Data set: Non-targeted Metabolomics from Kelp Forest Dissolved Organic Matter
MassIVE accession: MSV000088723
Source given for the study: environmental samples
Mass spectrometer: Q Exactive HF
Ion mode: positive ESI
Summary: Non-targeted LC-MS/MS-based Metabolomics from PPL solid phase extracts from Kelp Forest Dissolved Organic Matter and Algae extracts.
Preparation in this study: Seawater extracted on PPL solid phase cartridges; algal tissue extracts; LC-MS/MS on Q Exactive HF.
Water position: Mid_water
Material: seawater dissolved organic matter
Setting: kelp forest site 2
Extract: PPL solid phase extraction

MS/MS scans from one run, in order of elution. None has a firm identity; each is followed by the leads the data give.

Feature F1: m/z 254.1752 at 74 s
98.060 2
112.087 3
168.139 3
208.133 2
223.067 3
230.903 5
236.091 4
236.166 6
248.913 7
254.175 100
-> Losses from the precursor: H2O to 236.166, C2H6O to 208.133. Tentative composition C14H24NO3+.

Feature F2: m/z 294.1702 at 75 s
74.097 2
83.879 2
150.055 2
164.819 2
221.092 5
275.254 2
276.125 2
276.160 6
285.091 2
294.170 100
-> Losses from the precursor: H2O to 276.160. Tentative composition C16H24NO4+.

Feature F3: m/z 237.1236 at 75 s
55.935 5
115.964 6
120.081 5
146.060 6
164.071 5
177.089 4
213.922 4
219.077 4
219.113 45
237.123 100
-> Losses from the precursor: H2O to 219.113, C3H9NO2 to 146.060. Tentative composition C12H17N2O3+.

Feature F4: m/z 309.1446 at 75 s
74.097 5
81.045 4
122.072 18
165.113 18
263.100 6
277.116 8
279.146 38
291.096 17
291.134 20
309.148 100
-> Losses from the precursor: H2O to 291.134. Fragments with one fitting formula: 122.072 C6H8N3+, 81.045 C4H5N2+, 74.097 C4H12N+.

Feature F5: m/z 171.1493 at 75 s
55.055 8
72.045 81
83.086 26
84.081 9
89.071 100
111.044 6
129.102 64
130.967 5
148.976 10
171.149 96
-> Losses from the precursor: C3H6 to 129.102. Ion C9H19N2O+, likely [M+H]+ of C9H18N2O; structure open.
Chance of each structure for C9H18N2O [M+H]+: 3-Cyclohexyl-1,1-dimethylurea, CN(C)C(=O)NC1CCCCC1 0.13; none of these 0.87

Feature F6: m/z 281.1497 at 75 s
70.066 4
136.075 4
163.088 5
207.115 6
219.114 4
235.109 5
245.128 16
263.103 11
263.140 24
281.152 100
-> Losses from the precursor: H2O to 263.140, 2 H2O to 245.128, C2H6O to 235.109.

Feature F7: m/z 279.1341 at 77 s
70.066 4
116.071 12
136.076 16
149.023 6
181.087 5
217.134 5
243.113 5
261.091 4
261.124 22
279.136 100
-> Losses from the precursor: H2O to 261.124, 2 H2O to 243.113. Tentatively tyrosyl-proline, NC(Cc1ccc(O)cc1)C(=O)N1CCCC1C(=O)O or a related isomer (C14H18N2O4, [M+H]+). Likely class: Carboxylic acids and derivatives.
Chance of each structure for C14H18N2O4 [M+H]+: tyrosyl-proline, NC(Cc1ccc(O)cc1)C(=O)N1CCCC1C(=O)O 0.20; prolyltyrosine, O=C(O)C(Cc1ccc(O)cc1)NC(=O)C1CCCN1 0.11; none of these 0.69

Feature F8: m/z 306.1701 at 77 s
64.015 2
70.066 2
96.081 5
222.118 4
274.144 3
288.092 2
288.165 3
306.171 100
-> Losses from the precursor: CH4O to 274.144. Ion C17H24NO4+, likely [M+H]+ of C17H23NO4; structure open.
Chance of each structure for C17H23NO4 [M+H]+: O=C(O)C1CCC2C=CC(C(=O)O)(C3CN4CCC3C4)CC21 0.20; O=C(O)C1CC2C=CC(C(=O)O)(C3CN4CCC3C4)CC2C1 0.05; O=C(O)C1CCC2CC(C(=O)O)(C3CN4CCC3C4)C=CC21 0.05; O=C(O)C1CCC2CC(C(=O)O)(C3CC4CC3CN4)C=CC21 0.05; none of these 0.65
